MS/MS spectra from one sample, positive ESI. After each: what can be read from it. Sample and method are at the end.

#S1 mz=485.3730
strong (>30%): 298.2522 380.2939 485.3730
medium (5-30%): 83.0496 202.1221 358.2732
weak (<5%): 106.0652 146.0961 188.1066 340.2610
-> C30H49N2O3+; most likely C30H48N2O3 as [M+H]+. No structure assigned. Class: Steroids and steroid derivatives. Observed at 380 s.
Fragment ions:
83.0496 C5H7O+
106.0652 C7H8N+
146.0961 C10H12N+
188.1066 C12H14NO+
202.1221 C13H16NO+
298.2522 C21H32N+
358.2732 C23H36NO2+
380.2939 C26H38NO+
485.3730 C30H49N2O3+ (precursor)

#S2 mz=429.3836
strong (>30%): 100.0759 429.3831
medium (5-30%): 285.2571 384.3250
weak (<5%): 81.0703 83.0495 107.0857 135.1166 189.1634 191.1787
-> [M+H]+ of C28H48N2O; a weak lead is Epipachysamine E, CC(C)=CC(=O)NC1CCC2(C)C(CCC3C2CCC2(C)C3CCC2C(C)N(C)C)C1 or something close to it. Class: Steroids and steroid derivatives. Observed at 381 s.
Chance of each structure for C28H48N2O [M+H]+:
21% Epipachysamine E, CC(C)=CC(=O)NC1CCC2(C)C(CCC3C2CCC2(C)C3CCC2C(C)N(C)C)C1
6% CC=C(C)C(=O)NC1CCC2(C)C(CCC3C2CCC2(C)C3CCC2C(C)N(C)C)C1
73% something else
Fragment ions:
81.0703 C6H9+
83.0495 C5H7O+
100.0759 C5H10NO+
107.0857 C8H11+
135.1166 C10H15+
189.1634 C14H21+
191.1787 C14H23+
285.2571 C21H33+
384.3250 C26H42NO+ (loss of C2H7N)
429.3831 C28H49N2O+ (precursor)

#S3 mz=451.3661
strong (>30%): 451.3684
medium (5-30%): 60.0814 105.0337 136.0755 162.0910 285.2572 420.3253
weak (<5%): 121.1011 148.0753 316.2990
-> Neutral losses: CH5N to 420.3253. Low-mass fragments fit 148.0753 C9H10NO+, 136.0755 C8H10NO+, 121.1011 C9H13+. Often a marker: 136.0755 (tyrosine immonium); isomers are possible. Observed at 381 s.

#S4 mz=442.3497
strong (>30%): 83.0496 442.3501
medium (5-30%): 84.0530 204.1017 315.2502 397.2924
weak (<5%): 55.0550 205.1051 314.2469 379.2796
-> C28H45N2O2+; most likely C28H44N2O2 as [M+H]+. No structure assigned. Class: Steroids and steroid derivatives. The selected precursor is its M+1 isotope peak. Observed at 381 s.

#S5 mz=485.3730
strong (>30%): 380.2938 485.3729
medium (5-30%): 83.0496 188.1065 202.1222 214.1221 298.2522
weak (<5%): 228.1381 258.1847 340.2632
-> C30H49N2O3+; most likely C30H48N2O3 as [M+H]+. No structure assigned. Observed at 381 s.
Fragment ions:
83.0496 C5H7O+
188.1065 C12H14NO+
202.1222 C13H16NO+
214.1221 C14H16NO+
228.1381 C15H18NO+
258.1847 C17H24NO+
298.2522 C21H32N+
340.2632 C23H34NO+
380.2938 C26H38NO+
485.3729 C30H49N2O3+ (precursor)

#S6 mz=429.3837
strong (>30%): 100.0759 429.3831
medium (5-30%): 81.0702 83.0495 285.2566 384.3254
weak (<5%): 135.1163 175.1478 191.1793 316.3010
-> [M+H]+ of C28H48N2O; a weak lead is Epipachysamine E, CC(C)=CC(=O)NC1CCC2(C)C(CCC3C2CCC2(C)C3CCC2C(C)N(C)C)C1 or something close to it. Class: Steroids and steroid derivatives. Observed at 382 s.
Chance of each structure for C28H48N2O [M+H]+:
21% Epipachysamine E, CC(C)=CC(=O)NC1CCC2(C)C(CCC3C2CCC2(C)C3CCC2C(C)N(C)C)C1
6% CC=C(C)C(=O)NC1CCC2(C)C(CCC3C2CCC2(C)C3CCC2C(C)N(C)C)C1
73% something else
Fragment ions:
81.0702 C6H9+
83.0495 C5H7O+
100.0759 C5H10NO+
135.1163 C10H15+
175.1478 C13H19+
191.1793 C14H23+
285.2566 C21H33+
384.3254 C26H42NO+ (loss of C2H7N)
429.3831 C28H49N2O+ (precursor)

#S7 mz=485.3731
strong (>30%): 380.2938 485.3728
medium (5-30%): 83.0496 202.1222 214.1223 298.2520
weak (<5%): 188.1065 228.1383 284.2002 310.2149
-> C30H49N2O3+; most likely C30H48N2O3 as [M+H]+. No structure assigned. Class: Steroids and steroid derivatives. Observed at 383 s.
Fragment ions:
83.0496 C5H7O+
188.1065 C12H14NO+
202.1222 C13H16NO+
214.1223 C14H16NO+
228.1383 C15H18NO+
284.2002 C19H26NO+
298.2520 C21H32N+
380.2938 C26H38NO+
485.3728 C30H49N2O3+ (precursor)

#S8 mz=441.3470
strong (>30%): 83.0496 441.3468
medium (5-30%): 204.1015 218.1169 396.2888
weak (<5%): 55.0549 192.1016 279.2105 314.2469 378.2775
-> C28H45N2O2+; most likely C28H44N2O2 as [M+H]+. No structure assigned. Class: Steroids and steroid derivatives. Observed at 384 s.
Chance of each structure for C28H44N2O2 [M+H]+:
17% Pachysamine M, CC(C)=CC(=O)NC1=CCC2(C)C(CCC3C2CCC2(C)C3CCC2C(C)N(C)C)C1=O
16% CC=C(C)C(=O)NC1=CCC2(C)C(CCC3C2CCC2(C)C3CCC2C(C)N(C)C)C1=O
67% something else
Fragment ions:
55.0549 C4H7+
83.0496 C5H7O+
192.1016 C11H14NO2+
204.1015 C12H14NO2+
218.1169 C13H16NO2+
279.2105 C21H27+
314.2469 C21H32NO+
396.2888 C26H38NO2+ (loss of C2H7N)
441.3468 C28H45N2O2+ (precursor)

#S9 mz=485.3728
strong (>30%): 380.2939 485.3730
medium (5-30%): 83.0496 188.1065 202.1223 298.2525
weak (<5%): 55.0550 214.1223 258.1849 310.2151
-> C30H49N2O3+; most likely C30H48N2O3 as [M+H]+. No structure assigned. Observed at 384 s.
Fragment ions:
55.0550 C4H7+
83.0496 C5H7O+
188.1065 C12H14NO+
202.1223 C13H16NO+
214.1223 C14H16NO+
258.1849 C17H24NO+
298.2525 C21H32N+
380.2939 C26H38NO+
485.3730 C30H49N2O3+ (precursor)

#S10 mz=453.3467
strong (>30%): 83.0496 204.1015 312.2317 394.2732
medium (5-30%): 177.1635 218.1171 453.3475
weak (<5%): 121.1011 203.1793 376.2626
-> Tentative composition C29H45N2O2+. Observed at 385 s.
Fragment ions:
83.0496 C5H7O+
121.1011 C9H13+
177.1635 C13H21+
203.1793 C15H23+
204.1015 C12H14NO2+
218.1171 C13H16NO2+
312.2317 C21H30NO+
376.2626 C26H34NO+ (loss of C3H11NO)
394.2732 C26H36NO2+ (loss of C3H9N)
453.3475 C29H45N2O2+ (precursor)

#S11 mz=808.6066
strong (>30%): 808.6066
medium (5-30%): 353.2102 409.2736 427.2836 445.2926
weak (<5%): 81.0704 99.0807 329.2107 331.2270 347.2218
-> Low-mass fragments fit 99.0807 C6H11O+. Observed at 385 s.

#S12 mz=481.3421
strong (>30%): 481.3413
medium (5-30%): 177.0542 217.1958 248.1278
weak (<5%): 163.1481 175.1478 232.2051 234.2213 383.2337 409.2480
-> Tentative formulas, best first: C30H45N2O3+ (score 0.63, explains 60%). If right, neutral C30H44N2O3, [M+H]+. Under C30H45N2O3+: assigned ions: 409.2480 C25H33N2O3+, 383.2337 C23H31N2O3+, 248.1278 C14H18NO3+, 234.2213 C16H28N+, 232.2051 C16H26N+, 217.1958 C16H25+, 177.0542 C10H9O3+, 175.1478 C13H19+, 163.1481 C12H19+. Observed at 385 s.

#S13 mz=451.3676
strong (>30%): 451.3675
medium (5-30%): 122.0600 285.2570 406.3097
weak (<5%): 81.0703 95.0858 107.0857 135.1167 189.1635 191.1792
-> Tentatively Epipachysamine D, CC(C1CCC2C3CCC4CC(NC(=O)c5ccccc5)CCC4(C)C3CCC21C)N(C)C (C30H46N2O, [M+H]+). Class: Steroids and steroid derivatives. Observed at 386 s.
Chance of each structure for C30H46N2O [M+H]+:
52% Epipachysamine D, CC(C1CCC2C3CCC4CC(NC(=O)c5ccccc5)CCC4(C)C3CCC21C)N(C)C
8% CC(NC(=O)c1ccccc1)C1CCC2C3CCC4CC(N(C)C)CCC4(C)C3CCC12C
40% something else
Fragment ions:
81.0703 C6H9+
95.0858 C7H11+
107.0857 C8H11+
122.0600 C7H8NO+
135.1167 C10H15+
189.1635 C14H21+
191.1792 C14H23+
285.2570 C21H33+
406.3097 C28H40NO+ (loss of C2H7N)
451.3675 C30H47N2O+ (precursor)

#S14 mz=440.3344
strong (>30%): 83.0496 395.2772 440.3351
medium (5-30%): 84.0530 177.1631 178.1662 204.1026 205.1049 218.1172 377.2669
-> Ion formula C28H43N2O2+; adduct and structure open. The selected precursor is its M+1 isotope peak. Observed at 386 s.

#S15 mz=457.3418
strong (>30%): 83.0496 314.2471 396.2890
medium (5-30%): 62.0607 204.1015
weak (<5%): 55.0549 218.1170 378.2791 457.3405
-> C28H45N2O3+; most likely C28H44N2O3 as [M+H]+. No structure assigned. Class: Steroids and steroid derivatives. Observed at 387 s.
Fragment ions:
62.0607 C2H8NO+
83.0496 C5H7O+
204.1015 C12H14NO2+
314.2471 C21H32NO+
396.2890 C26H38NO2+ (loss of C2H7NO)
457.3405 C28H45N2O3+ (precursor)

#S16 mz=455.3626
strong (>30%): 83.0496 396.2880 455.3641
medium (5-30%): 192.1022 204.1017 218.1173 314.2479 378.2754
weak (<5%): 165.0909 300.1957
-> Tentative composition C29H47N2O2+. Observed at 388 s.
Fragment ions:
83.0496 C5H7O+
165.0909 C10H13O2+
192.1022 C11H14NO2+
204.1017 C12H14NO2+
218.1173 C13H16NO2+
300.1957 C19H26NO2+
314.2479 C21H32NO+
455.3641 C29H47N2O2+ (precursor)

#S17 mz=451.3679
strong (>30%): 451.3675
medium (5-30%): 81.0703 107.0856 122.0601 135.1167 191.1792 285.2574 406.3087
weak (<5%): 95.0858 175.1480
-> Tentatively Epipachysamine D, CC(C1CCC2C3CCC4CC(NC(=O)c5ccccc5)CCC4(C)C3CCC21C)N(C)C (C30H46N2O, [M+H]+). Class: Steroids and steroid derivatives. Observed at 388 s.
Chance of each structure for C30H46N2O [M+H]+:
52% Epipachysamine D, CC(C1CCC2C3CCC4CC(NC(=O)c5ccccc5)CCC4(C)C3CCC21C)N(C)C
8% CC(NC(=O)c1ccccc1)C1CCC2C3CCC4CC(N(C)C)CCC4(C)C3CCC12C
40% something else
Fragment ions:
81.0703 C6H9+
95.0858 C7H11+
107.0856 C8H11+
122.0601 C7H8NO+
135.1167 C10H15+
175.1480 C13H19+
191.1792 C14H23+
285.2574 C21H33+
451.3675 C30H47N2O+ (precursor)

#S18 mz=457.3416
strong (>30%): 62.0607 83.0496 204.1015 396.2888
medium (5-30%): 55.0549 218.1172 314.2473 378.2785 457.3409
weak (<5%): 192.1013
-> C28H45N2O3+; most likely C28H44N2O3 as [M+H]+. No structure assigned. Observed at 389 s.
Fragment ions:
55.0549 C4H7+
62.0607 C2H8NO+
83.0496 C5H7O+
192.1013 C11H14NO2+
204.1015 C12H14NO2+
218.1172 C13H16NO2+
314.2473 C21H32NO+
378.2785 C26H36NO+ (loss of C2H9NO2)
396.2888 C26H38NO2+ (loss of C2H7NO)
457.3409 C28H45N2O3+ (precursor)

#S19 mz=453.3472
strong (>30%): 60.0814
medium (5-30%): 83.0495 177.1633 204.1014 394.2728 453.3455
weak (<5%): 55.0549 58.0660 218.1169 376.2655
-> Tentative composition C29H45N2O2+. A better scan would help confirm this. Observed at 389 s.
Fragment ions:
60.0814 C3H10N+
83.0495 C5H7O+
177.1633 C13H21+
204.1014 C12H14NO2+
218.1169 C13H16NO2+
394.2728 C26H36NO2+ (loss of C3H9N)
453.3455 C29H45N2O2+ (precursor)

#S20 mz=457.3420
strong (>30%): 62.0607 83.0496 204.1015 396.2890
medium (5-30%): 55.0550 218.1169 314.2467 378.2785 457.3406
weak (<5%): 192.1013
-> C28H45N2O3+; most likely C28H44N2O3 as [M+H]+. No structure assigned. Class: Steroids and steroid derivatives. Observed at 390 s.
Fragment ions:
55.0550 C4H7+
62.0607 C2H8NO+
83.0496 C5H7O+
192.1013 C11H14NO2+
204.1015 C12H14NO2+
218.1169 C13H16NO2+
314.2467 C21H32NO+
378.2785 C26H36NO+ (loss of C2H9NO2)
396.2890 C26H38NO2+ (loss of C2H7NO)
457.3406 C28H45N2O3+ (precursor)

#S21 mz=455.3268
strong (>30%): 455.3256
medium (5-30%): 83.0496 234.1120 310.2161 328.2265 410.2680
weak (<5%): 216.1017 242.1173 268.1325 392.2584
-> Low-mass fragments fit 83.0496 C5H7O+. Tentative formulas, best first: C28H43N2O3+ (score 0.35, explains 88%). Observed at 390 s.

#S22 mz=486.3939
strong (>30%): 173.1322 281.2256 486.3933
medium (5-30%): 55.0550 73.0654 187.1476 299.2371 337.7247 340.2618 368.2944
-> Tentative composition C31H52NO3+. Observed at 390 s.
Fragment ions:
55.0550 C4H7+
73.0654 C4H9O+
173.1322 C13H17+
187.1476 C14H19+
281.2256 C21H29+
299.2371 C21H31O+
368.2944 C25H38NO+
486.3933 C31H52NO3+ (precursor)

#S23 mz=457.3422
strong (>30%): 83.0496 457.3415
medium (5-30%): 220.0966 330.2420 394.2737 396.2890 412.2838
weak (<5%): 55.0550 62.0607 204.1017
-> Tentative composition C28H45N2O3+. Class: Steroids and steroid derivatives. Observed at 391 s.
Chance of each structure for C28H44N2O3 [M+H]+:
6% CC(C)=CC(=O)NC1=CCC2(C)C(CCC3C2CCC2(C)C3CC(O)C2C(C)N(C)C)C1=O
5% CC(C)=CC(=O)NC1=CCC2(C)C(CC(O)C3C2CCC2(C)C3CCC2C(C)N(C)C)C1=O
89% something else
Fragment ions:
55.0550 C4H7+
62.0607 C2H8NO+
83.0496 C5H7O+
204.1017 C12H14NO2+
220.0966 C12H14NO3+
330.2420 C21H32NO2+
394.2737 C26H36NO2+ (loss of C2H9NO)
396.2890 C26H38NO2+ (loss of C2H7NO)
412.2838 C26H38NO3+ (loss of C2H7N)
457.3415 C28H45N2O3+ (precursor)

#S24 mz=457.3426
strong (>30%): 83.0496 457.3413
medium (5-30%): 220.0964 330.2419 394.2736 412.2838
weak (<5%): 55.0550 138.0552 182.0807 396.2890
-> Tentative composition C28H45N2O3+. Class: Steroids and steroid derivatives. Observed at 392 s.
Chance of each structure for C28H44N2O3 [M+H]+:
6% CC(C)=CC(=O)NC1=CCC2(C)C(CCC3C2CCC2(C)C3CC(O)C2C(C)N(C)C)C1=O
5% CC(C)=CC(=O)NC1=CCC2(C)C(CC(O)C3C2CCC2(C)C3CCC2C(C)N(C)C)C1=O
89% something else
Fragment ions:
55.0550 C4H7+
83.0496 C5H7O+
138.0552 C7H8NO2+
220.0964 C12H14NO3+
330.2419 C21H32NO2+
394.2736 C26H36NO2+ (loss of C2H9NO)
396.2890 C26H38NO2+ (loss of C2H7NO)
412.2838 C26H38NO3+ (loss of C2H7N)
457.3413 C28H45N2O3+ (precursor)

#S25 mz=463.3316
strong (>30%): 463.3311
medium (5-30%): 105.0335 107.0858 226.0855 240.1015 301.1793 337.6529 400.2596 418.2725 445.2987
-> Tentative composition C30H43N2O2+. Observed at 393 s.

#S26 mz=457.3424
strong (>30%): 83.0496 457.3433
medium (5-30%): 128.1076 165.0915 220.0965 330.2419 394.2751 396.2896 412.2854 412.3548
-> Tentative composition C28H45N2O3+. Class: Steroids and steroid derivatives. Observed at 393 s.
Chance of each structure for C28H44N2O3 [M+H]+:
6% CC(C)=CC(=O)NC1=CCC2(C)C(CCC3C2CCC2(C)C3CC(O)C2C(C)N(C)C)C1=O
5% CC(C)=CC(=O)NC1=CCC2(C)C(CC(O)C3C2CCC2(C)C3CCC2C(C)N(C)C)C1=O
89% something else
Fragment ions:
83.0496 C5H7O+
128.1076 C7H14NO+
165.0915 C10H13O2+
220.0965 C12H14NO3+
330.2419 C21H32NO2+
396.2896 C26H38NO2+ (loss of C2H7NO)
412.2854 C26H38NO3+ (loss of C2H7N)
457.3433 C28H45N2O3+ (precursor)

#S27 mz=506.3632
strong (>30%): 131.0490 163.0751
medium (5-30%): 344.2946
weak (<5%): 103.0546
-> Tentative formulas, best first: C33H48NO3+ (score 0.39, explains 92%). Observed at 394 s.

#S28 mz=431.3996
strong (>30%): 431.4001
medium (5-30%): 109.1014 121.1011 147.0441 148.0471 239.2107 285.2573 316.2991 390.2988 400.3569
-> Neutral losses: CH5N to 400.3569. Low-mass fragments fit 121.1011 C9H13+, 109.1014 C8H13+. Observed at 394 s.

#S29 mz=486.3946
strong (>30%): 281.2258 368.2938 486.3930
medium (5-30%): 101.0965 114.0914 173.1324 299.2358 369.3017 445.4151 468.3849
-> Neutral losses: H2O to 468.3849. Low-mass fragments fit 173.1324 C13H17+, 114.0914 C6H12NO+, 101.0965 C6H13O+. Observed at 394 s.

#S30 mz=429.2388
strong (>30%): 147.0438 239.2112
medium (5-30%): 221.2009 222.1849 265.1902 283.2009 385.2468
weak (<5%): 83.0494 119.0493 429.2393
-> Tentative composition C27H34NaO3+. This ion alone may not settle the call. Observed at 395 s.

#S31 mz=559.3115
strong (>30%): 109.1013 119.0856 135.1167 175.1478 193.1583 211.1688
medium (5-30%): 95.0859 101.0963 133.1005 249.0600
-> Tentative composition C28H47O11+. This ion alone may not settle the call. Observed at 395 s.
Fragment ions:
95.0859 C7H11+
101.0963 C6H13O+
109.1013 C8H13+
119.0856 C9H11+
133.1005 C10H13+
135.1167 C10H15+
175.1478 C13H19+
193.1583 C13H21O+
211.1688 C13H23O2+
249.0600 C9H13O8+

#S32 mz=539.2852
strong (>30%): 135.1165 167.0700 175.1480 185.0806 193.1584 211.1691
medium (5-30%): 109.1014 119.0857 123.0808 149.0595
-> Low-mass fragments fit 135.1165 C10H15+, 123.0808 C8H11O+, 119.0857 C9H11+, 109.1014 C8H13+. Tentative formulas, best first: C28H43O10+ (score 0.49, explains 88%); C29H39N4O6+ (score 0.10, explains 92%). Observed at 395 s.

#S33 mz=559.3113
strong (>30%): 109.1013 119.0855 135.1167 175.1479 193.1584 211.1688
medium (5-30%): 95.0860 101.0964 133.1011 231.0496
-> Tentative composition C28H47O11+. This ion alone may not settle the call. Observed at 396 s.
Fragment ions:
95.0860 C7H11+
101.0964 C6H13O+
109.1013 C8H13+
119.0855 C9H11+
133.1011 C10H13+
135.1167 C10H15+
175.1479 C13H19+
193.1584 C13H21O+
211.1688 C13H23O2+
231.0496 C9H11O7+

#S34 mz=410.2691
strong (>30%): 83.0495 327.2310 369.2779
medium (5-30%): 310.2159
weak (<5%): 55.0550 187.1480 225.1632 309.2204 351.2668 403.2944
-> Tentative composition C26H36NO3+. A better scan would help confirm this. Observed at 396 s.
Fragment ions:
55.0550 C4H7+
83.0495 C5H7O+
310.2159 C21H28NO+
327.2310 C22H31O2+ (loss of C4H5NO)

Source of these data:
Organism: Sarcococca ruscifolia
Acquired on: Orbitrap Fusion
Study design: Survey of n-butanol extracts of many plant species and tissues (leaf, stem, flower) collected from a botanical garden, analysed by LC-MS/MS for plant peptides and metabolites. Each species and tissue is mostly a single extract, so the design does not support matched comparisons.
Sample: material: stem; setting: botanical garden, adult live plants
Title: UM Matthaei botanical garden & Herbarium
Tags: Plant peptides
MassIVE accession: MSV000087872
